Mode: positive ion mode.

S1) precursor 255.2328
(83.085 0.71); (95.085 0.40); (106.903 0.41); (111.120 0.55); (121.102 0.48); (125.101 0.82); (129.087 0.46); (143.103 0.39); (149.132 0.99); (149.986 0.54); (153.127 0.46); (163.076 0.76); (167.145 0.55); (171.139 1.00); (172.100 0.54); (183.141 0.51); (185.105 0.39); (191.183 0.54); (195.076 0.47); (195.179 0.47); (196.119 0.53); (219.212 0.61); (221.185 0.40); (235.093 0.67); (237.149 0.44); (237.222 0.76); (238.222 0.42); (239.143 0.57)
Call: The ion is C16H31O2+. Some main peaks are unassigned, so the spectrum may be mixed. Retention time: 6.1 min.

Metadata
Organism: Homo sapiens
MS platform: maXis (Bruker Daltonics maXis series)
Preparation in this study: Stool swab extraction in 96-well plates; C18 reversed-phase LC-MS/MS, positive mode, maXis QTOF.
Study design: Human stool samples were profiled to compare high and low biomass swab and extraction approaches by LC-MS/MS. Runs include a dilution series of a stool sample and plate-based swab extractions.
Material: human stool
Data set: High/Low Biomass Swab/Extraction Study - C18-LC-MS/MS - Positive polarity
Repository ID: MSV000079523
